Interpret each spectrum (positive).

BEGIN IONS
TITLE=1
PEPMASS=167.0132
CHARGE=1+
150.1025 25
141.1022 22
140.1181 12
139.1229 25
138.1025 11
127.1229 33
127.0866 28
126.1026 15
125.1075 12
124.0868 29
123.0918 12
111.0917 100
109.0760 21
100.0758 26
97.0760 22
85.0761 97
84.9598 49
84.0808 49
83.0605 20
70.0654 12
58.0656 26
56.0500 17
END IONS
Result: Unknown. Eluted at 0.1 min.

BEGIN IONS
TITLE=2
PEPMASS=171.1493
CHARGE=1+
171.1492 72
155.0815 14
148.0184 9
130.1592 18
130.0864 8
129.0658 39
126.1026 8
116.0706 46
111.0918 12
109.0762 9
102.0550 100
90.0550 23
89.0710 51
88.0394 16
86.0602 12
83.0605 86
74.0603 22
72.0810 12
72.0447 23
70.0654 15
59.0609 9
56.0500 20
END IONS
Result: Ion formula C9H19N2O+; adduct and structure open. This scan alone may not settle the call. Eluted at 0.2 min.

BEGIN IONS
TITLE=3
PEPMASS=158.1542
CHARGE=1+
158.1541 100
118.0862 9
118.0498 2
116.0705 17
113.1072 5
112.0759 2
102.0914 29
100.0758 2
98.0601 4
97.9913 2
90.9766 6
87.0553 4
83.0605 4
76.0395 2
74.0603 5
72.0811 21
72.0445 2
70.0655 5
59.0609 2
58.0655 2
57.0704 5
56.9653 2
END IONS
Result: C9H20NO+; most likely C9H19NO as [M+H]+. No structure assigned. Eluted at 0.2 min.
Annotated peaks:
  m/z 57.0704 C4H9+
  m/z 58.0655 C3H8N+
  m/z 70.0655 C4H8N+ loss of C5H12O
  m/z 72.0445 C3H6NO+ loss of C6H14
  m/z 72.0811 C4H10N+ loss of C5H10O
  m/z 74.0603 C3H8NO+ loss of C6H12
  m/z 100.0758 C5H10NO+ loss of C4H10
  m/z 102.0914 C5H12NO+ loss of C4H8
  m/z 158.1541 precursor

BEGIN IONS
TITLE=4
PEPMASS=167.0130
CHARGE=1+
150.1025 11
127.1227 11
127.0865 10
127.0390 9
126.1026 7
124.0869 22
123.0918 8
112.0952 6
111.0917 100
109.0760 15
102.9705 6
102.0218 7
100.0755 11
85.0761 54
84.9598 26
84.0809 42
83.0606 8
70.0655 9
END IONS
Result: Probably not a sample metabolite as such: calcium adduct ion, CaC5H7N2O2+. This scan alone may not settle the call. Eluted at 0.2 min.

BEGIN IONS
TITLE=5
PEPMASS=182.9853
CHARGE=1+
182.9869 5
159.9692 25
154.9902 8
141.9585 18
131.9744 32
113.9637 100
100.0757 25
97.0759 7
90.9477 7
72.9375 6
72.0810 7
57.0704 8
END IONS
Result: Likely inorganic or metal-containing ion. Eluted at 0.2 min.

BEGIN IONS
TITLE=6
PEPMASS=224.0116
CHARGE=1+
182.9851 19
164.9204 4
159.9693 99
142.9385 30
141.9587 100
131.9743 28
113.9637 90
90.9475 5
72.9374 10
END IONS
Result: Likely inorganic or metal-containing ion. Eluted at 0.2 min.

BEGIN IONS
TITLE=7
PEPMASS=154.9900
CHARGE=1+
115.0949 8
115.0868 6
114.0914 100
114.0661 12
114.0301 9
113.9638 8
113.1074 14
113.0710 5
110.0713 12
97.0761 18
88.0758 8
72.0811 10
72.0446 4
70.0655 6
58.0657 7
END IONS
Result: Probably not a sample metabolite as such: iron adduct ion, FeC4H7N2O+. This scan alone may not settle the call. Eluted at 0.5 min.

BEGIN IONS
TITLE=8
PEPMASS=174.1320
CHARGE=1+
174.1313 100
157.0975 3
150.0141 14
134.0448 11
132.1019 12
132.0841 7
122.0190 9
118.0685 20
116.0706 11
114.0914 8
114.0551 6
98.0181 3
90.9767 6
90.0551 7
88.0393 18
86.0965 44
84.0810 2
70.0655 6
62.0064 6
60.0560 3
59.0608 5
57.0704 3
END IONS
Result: Ion formula probably C9H20NS+. This scan alone may not settle the call. Eluted at 0.6 min.

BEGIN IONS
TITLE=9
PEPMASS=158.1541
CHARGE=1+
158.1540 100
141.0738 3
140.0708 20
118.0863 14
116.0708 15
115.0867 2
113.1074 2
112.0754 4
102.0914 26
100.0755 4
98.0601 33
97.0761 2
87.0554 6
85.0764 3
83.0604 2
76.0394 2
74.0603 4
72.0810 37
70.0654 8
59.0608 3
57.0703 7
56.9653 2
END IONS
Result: C9H20NO+; most likely C9H19NO as [M+H]+. No structure assigned. Eluted at 0.6 min.

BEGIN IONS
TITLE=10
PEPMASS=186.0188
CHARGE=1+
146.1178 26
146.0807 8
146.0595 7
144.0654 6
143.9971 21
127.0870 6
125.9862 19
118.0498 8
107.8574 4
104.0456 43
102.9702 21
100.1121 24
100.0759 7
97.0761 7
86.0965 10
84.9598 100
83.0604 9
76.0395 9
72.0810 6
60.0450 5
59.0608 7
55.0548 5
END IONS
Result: Ion formula probably C10H4NO3+. Possibly formed in the source. Some main peaks are unassigned, so the spectrum may be mixed. Eluted at 0.6 min.

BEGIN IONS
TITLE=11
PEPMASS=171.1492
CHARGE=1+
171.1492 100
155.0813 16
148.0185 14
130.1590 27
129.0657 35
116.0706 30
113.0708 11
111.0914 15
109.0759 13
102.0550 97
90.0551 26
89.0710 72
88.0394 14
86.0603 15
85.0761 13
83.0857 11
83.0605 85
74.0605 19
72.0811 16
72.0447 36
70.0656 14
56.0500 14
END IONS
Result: C9H19N2O+; most likely C9H18N2O as [M+H]+. No structure assigned. This scan alone may not settle the call. Eluted at 0.6 min.
Annotated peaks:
  m/z 56.0500 C3H6N+
  m/z 70.0656 C4H8N+
  m/z 72.0447 C3H6NO+ loss of C6H13N
  m/z 72.0811 C4H10N+ loss of C5H9NO
  m/z 74.0605 C3H8NO+ loss of C6H11N
  m/z 83.0605 C4H7N2+ loss of C5H12O
  m/z 83.0857 C6H11+ loss of C3H8N2O
  m/z 85.0761 C4H9N2+ loss of C5H10O
  m/z 86.0603 C4H8NO+ loss of C5H11N
  m/z 89.0710 C3H9N2O+ loss of C6H10
  m/z 109.0759 C6H9N2+ loss of C3H10O
  m/z 111.0914 C6H11N2+ loss of C3H8O
  m/z 113.0708 C5H9N2O+ loss of C4H10
  m/z 171.1492 precursor

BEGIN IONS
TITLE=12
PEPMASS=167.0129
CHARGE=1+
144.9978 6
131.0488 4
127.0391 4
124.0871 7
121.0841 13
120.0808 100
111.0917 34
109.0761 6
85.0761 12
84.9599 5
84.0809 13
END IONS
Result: Unassigned. Eluted at 0.6 min.

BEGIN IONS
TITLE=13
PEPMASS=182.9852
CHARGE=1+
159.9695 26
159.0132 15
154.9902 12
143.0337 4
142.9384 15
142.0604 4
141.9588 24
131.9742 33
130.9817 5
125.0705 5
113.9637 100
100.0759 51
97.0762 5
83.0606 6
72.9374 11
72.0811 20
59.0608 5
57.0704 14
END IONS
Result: Likely inorganic or metal-containing ion. This scan alone may not settle the call. Eluted at 0.6 min.

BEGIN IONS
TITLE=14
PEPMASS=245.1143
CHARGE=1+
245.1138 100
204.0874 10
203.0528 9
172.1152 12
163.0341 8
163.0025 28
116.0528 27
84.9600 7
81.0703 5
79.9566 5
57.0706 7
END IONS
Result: Ion formula probably C11H21N2S2+. This scan alone may not settle the call. Eluted at 0.6 min.
Annotated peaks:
  m/z 57.0706 C4H9+
  m/z 81.0703 C6H9+
  m/z 116.0528 C5H10NS+
  m/z 172.1152 C9H18NS+ loss of C2H3NS
  m/z 204.0874 C9H18NS2+ loss of C2H3N
  m/z 245.1138 precursor

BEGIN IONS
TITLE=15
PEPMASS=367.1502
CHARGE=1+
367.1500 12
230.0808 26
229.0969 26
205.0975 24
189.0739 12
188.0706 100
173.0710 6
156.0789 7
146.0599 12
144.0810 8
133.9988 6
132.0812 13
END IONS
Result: [M+H]+ of C17H22N2O7; a weak lead is 1-beta-D-Glucopyranosyl-L-tryptophan, NC(Cc1cn(C2OC(CO)C(O)C(O)C2O)c2ccccc12)C(=O)O or something close to it. Eluted at 0.6 min.
Annotated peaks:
  m/z 132.0812 C9H10N+
  m/z 144.0810 C10H10N+
  m/z 146.0599 C9H8NO+
  m/z 173.0710 C10H9N2O+
  m/z 188.0706 C11H10NO2+
  m/z 205.0975 C11H13N2O2+
  m/z 229.0969 C13H13N2O2+
  m/z 230.0808 C13H12NO3+
  m/z 367.1500 precursor
Structure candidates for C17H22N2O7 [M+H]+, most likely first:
  Tryptophan 2-C-mannoside, NC(Cc1c(C2OC(CO)C(O)C(O)C2O)[nH]c2ccccc12)C(=O)O, p=11%
  1-beta-D-Glucopyranosyl-L-tryptophan, NC(Cc1cn(C2OC(CO)C(O)C(O)C2O)c2ccccc12)C(=O)O, p=6%
  not listed, p=83%

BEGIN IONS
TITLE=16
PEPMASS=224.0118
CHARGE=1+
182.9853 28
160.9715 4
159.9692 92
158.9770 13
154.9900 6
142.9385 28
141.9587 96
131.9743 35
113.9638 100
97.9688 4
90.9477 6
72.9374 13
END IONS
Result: Likely inorganic or metal-containing ion. Eluted at 0.6 min.

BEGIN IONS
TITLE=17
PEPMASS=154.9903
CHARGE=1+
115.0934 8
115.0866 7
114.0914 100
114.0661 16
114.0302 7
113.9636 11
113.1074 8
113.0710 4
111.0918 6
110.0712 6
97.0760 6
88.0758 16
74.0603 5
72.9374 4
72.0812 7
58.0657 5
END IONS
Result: Probably not a sample metabolite as such: iron adduct ion, FeC4H7N2O+. This scan alone may not settle the call. Eluted at 0.7 min.

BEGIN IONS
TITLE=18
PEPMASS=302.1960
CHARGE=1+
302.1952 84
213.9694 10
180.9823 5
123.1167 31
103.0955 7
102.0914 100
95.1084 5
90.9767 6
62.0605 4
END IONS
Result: [M+H]+ of C15H27NO5; best candidate, uncertain: CC1(C)CC(OC(=O)CCC(=O)O)CC(C)(C)N1CCO. Eluted at 0.7 min.
Annotated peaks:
  m/z 62.0605 C2H8NO+
  m/z 102.0914 C5H12NO+
  m/z 123.1167 C9H15+
  m/z 302.1952 precursor
Structure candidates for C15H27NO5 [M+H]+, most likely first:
  CC1(C)CC(OC(=O)CCC(=O)O)CC(C)(C)N1CCO, p=63%
  CC1(C)CC(O)CC(C)(C)N1CCOC(=O)CCC(=O)O, p=5%
  CCON1C(C)(C)CC(OC(=O)CCC(=O)O)CC1(C)C, p=4%
  CC(O)N1C(C)(C)CC(OC(=O)CCC(=O)O)CC1(C)C, p=3%
  not listed, p=25%

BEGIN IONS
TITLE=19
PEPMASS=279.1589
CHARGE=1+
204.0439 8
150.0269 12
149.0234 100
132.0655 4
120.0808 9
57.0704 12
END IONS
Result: [M+H]+ of C16H22O4; a weak lead is Dibutyl phthalate, CCCCOC(=O)c1ccccc1C(=O)OCCCC or something close to it. Eluted at 0.7 min.
Annotated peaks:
  m/z 57.0704 C4H9+
  m/z 149.0234 C8H5O3+
Structure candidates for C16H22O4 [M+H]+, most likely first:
  Dibutyl phthalate, CCCCOC(=O)c1ccccc1C(=O)OCCCC, p=57%
  Diisobutyl phthalate, CC(C)COC(=O)c1ccccc1C(=O)OCC(C)C, p=9%
  not listed, p=34%

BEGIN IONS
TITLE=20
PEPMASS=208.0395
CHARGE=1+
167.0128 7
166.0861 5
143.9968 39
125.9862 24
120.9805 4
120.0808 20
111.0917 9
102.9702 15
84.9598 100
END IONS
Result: Probably not a sample metabolite as such: calcium adduct ion, CaC7H10N3O2+. Eluted at 0.7 min.

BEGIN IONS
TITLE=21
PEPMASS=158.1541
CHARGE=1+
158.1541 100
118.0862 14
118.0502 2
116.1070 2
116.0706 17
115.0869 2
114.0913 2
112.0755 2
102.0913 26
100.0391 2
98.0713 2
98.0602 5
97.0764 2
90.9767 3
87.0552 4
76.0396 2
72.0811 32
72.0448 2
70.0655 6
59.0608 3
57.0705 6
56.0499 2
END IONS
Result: C9H20NO+; most likely C9H19NO as [M+H]+. No structure assigned. Eluted at 0.7 min.
Annotated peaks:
  m/z 56.0499 C3H6N+
  m/z 57.0705 C4H9+
  m/z 70.0655 C4H8N+ loss of C5H12O
  m/z 72.0448 C3H6NO+ loss of C6H14
  m/z 72.0811 C4H10N+ loss of C5H10O
  m/z 102.0913 C5H12NO+ loss of C4H8
  m/z 114.0913 C6H12NO+ loss of C3H8
  m/z 116.1070 C6H14NO+ loss of C3H6
  m/z 158.1541 precursor

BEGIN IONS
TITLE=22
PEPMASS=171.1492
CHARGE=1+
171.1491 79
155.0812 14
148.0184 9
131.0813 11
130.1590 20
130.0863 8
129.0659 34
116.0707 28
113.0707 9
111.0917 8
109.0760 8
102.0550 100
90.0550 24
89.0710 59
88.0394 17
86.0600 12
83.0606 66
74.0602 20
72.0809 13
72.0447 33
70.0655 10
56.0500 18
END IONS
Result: Ion formula probably C9H19N2O+. This spectrum alone may not be enough to confirm it. Eluted at 0.8 min.

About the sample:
Source: Rattus norvegicus
Acquired on: Q Exactive
Preparation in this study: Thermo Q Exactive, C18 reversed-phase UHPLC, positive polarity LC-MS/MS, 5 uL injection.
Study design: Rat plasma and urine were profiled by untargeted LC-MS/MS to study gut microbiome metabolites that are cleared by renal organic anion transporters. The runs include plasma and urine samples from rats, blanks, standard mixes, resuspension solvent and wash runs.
Sample: material: plasma; method: C18 RP-UHPLC, Q Exactive, positive mode
